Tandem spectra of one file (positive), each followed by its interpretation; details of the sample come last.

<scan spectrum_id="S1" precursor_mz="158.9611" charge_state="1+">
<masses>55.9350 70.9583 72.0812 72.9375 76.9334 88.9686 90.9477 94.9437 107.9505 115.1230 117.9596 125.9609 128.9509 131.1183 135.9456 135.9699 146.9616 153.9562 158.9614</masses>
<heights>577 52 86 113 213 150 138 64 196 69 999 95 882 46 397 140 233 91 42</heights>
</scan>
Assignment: Reads as inorganic or metal-containing ion. Retention time: 7.1 min.

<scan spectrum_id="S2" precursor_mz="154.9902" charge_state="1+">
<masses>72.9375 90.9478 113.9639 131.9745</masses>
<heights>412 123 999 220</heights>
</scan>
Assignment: Reads as inorganic or metal-containing ion. Retention time: 7.2 min.

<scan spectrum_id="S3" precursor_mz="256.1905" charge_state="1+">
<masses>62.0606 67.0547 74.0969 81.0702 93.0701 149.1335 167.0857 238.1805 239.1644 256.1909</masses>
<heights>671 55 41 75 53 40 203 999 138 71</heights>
<ion>"C2H8NO+" "C5H7+" "C4H12N+" "C6H9+" "C7H9+" "C11H17+" "" "C14H24NO2+ (loss of H2O)" "C14H23O3+ (loss of NH3)" "precursor"</ion>
</scan>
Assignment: A weak lead: NAE 12:2;O, C14H25NO3, [M+H]+. Retention time: 7.2 min.

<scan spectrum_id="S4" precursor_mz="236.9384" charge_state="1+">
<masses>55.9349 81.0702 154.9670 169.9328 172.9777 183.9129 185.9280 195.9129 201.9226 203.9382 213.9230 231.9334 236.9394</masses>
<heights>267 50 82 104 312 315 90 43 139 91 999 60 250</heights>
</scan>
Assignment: Reads as inorganic or metal-containing ion. Retention time: 7.2 min.

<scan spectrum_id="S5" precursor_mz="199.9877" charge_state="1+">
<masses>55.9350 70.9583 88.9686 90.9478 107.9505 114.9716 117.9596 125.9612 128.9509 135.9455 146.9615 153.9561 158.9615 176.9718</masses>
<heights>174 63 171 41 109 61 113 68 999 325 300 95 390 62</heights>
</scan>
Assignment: Reads as inorganic or metal-containing ion. Retention time: 7.2 min.

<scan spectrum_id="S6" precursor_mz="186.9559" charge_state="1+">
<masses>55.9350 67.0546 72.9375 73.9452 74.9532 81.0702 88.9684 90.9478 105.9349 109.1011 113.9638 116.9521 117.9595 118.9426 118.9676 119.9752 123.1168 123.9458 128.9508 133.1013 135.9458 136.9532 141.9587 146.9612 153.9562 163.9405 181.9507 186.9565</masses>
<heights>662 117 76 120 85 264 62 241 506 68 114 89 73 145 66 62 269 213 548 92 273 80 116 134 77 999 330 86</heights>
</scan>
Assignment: Reads as inorganic or metal-containing ion. Retention time: 7.2 min.

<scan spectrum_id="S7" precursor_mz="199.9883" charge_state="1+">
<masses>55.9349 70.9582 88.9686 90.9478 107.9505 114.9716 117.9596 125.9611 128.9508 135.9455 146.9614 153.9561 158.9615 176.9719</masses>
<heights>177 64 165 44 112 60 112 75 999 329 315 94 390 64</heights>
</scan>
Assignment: Reads as inorganic or metal-containing ion. Retention time: 7.3 min.

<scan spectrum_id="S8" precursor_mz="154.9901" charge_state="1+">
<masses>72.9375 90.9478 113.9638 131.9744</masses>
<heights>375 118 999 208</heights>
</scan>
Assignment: Reads as inorganic or metal-containing ion. Retention time: 7.4 min.

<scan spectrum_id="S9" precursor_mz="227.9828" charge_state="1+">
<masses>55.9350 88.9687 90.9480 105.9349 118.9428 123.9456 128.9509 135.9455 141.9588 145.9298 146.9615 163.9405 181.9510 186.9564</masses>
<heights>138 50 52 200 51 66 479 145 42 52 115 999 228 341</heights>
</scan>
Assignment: Reads as inorganic or metal-containing ion. Retention time: 7.4 min.

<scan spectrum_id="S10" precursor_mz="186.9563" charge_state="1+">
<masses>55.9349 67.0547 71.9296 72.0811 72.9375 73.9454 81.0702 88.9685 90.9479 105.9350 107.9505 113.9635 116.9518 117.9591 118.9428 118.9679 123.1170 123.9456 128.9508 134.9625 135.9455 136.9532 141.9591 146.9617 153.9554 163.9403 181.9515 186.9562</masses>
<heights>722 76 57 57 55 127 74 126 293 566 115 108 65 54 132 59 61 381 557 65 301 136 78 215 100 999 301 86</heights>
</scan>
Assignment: Reads as inorganic or metal-containing ion. Retention time: 7.4 min.

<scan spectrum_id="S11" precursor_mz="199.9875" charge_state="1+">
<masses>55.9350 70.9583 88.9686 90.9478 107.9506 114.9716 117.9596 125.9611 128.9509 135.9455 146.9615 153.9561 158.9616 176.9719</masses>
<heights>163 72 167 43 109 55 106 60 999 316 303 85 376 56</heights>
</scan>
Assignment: Reads as inorganic or metal-containing ion. Retention time: 7.4 min.

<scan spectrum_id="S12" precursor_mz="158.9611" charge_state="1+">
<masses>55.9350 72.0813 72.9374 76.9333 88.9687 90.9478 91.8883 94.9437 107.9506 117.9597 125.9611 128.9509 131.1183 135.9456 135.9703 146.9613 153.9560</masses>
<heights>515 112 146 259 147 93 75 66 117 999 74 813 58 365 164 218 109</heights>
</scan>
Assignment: Reads as inorganic or metal-containing ion. Retention time: 7.4 min.

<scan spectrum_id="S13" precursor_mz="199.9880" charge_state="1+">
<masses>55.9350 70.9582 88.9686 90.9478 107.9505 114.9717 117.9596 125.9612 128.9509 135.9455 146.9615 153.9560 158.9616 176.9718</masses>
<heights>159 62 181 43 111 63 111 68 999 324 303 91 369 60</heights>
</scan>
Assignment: Reads as inorganic or metal-containing ion. Retention time: 7.6 min.

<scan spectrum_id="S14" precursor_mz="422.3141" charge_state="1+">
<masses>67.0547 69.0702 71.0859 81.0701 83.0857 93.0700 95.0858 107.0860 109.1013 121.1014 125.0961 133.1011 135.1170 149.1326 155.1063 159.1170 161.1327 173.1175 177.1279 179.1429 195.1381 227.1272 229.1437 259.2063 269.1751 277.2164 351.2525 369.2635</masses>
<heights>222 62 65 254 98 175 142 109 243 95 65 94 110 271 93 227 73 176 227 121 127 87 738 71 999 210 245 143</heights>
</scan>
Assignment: Fragments with one fitting formula: 173.1175 C9H17O3+, 161.1327 C12H17+, 159.1170 C12H15+, 149.1326 C11H17+, 135.1170 C10H15+, 133.1011 C10H13+, 125.0961 C8H13O+, 121.1014 C9H13+, 109.1013 C8H13+, 107.0860 C8H11+, 95.0858 C7H11+, 93.0700 C7H9+, 83.0857 C6H11+, 81.0701 C6H9+, 71.0859 C5H11+, 69.0702 C5H9+, 67.0547 C5H7+. Retention time: 7.7 min.

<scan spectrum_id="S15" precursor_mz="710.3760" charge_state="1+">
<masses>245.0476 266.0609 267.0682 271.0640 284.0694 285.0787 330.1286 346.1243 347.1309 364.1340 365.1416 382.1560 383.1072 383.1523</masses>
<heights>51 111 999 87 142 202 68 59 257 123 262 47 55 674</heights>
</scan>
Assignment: Tentative formulas, best first: C36H56NO13+, score 0.34. Retention time: 7.8 min.

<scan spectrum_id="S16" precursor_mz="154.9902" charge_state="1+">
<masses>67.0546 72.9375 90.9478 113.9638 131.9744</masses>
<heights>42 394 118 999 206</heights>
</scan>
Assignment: Reads as inorganic or metal-containing ion. Retention time: 7.9 min.

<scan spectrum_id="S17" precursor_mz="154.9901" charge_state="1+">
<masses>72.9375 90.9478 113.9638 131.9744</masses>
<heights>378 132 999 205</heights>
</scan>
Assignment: Reads as inorganic or metal-containing ion. Retention time: 8.0 min.

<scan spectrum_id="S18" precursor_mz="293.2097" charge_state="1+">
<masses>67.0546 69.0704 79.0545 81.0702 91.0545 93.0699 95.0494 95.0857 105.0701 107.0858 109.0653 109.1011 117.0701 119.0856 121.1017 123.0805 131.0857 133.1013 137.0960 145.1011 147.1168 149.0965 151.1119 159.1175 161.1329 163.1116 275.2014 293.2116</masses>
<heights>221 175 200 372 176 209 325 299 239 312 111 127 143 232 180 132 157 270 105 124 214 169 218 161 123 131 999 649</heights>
<ion>"C5H7+" "C5H9+" "C6H7+" "C6H9+" "C7H7+" "C7H9+" "C6H7O+" "C7H11+" "C8H9+" "C8H11+" "C7H9O+" "C8H13+" "C9H9+" "C9H11+" "C9H13+" "C8H11O+" "C10H11+" "C10H13+" "C9H13O+" "C11H13+" "C11H15+" "C10H13O+" "C10H15O+" "C12H15+" "C12H17+" "C11H15O+" "C18H27O2+ (loss of H2O)" "precursor"</ion>
</scan>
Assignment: Ion formula probably C18H29O3+. This scan alone may not settle the call. Retention time: 8.0 min.

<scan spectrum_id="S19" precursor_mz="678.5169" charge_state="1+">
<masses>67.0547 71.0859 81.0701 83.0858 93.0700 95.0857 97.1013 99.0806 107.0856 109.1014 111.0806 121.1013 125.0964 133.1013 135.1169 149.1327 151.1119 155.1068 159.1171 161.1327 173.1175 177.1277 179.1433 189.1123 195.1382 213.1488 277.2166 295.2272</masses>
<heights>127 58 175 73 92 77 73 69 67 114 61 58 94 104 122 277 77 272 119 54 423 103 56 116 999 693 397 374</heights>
<ion>"C5H7+" "C5H11+" "C6H9+" "C6H11+" "C7H9+" "C7H11+" "C7H13+" "C6H11O+" "C8H11+" "C8H13+" "C7H11O+" "C9H13+" "C8H13O+" "C10H13+" "C10H15+" "C11H17+" "C10H15O+" "C9H15O2+" "C12H15+" "C12H17+" "C9H17O3+" "C12H17O+" "C12H19O+" "C9H17O4+" "C12H19O2+" "C12H21O3+" "C18H29O2+" "C18H31O3+"</ion>
</scan>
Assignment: Likely formula C36H68O10 ([M+NH4]+, ion C36H72NO10+). Retention time: 8.1 min.

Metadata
Acquired on: Q Exactive
Study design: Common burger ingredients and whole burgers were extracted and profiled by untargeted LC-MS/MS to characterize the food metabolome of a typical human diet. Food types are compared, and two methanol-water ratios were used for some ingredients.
Material: Burger
Extract: methanol-water 1:1
Method: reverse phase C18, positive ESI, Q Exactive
Dataset: Burger ingredients common human diet
Keywords: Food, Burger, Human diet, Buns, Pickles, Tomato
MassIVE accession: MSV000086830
